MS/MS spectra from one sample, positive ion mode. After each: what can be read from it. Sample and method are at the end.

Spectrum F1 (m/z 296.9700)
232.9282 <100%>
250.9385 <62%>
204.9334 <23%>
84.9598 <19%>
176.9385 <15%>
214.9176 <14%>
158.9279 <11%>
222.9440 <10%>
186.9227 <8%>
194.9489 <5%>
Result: Reads as inorganic or metal-containing ion. Estimated probability 0.80. RT 12.1 min.

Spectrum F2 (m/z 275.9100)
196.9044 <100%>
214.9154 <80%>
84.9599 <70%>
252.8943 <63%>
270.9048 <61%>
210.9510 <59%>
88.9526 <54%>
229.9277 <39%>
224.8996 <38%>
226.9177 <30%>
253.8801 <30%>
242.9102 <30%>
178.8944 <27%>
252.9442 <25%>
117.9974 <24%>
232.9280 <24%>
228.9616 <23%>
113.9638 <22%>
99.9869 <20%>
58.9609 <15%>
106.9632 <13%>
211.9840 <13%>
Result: Reads as inorganic or metal-containing ion. Estimated probability 0.80. RT 12.1 min.

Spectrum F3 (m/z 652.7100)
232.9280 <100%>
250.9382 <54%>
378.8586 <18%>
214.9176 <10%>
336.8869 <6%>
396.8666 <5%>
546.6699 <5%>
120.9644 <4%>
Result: Reads as inorganic or metal-containing ion. Estimated probability 0.65. RT 12.1 min.

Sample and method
Mass spectrometer: Q Exactive
Preparation in this study: Stool (about 30 mg) extracted; C18 reversed-phase LC-MS/MS, positive mode, Q Exactive; 5 µL injection.
Method: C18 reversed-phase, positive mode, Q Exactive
Material: standard mix
Run type: standard
Dataset: SEED - Hyperbaric
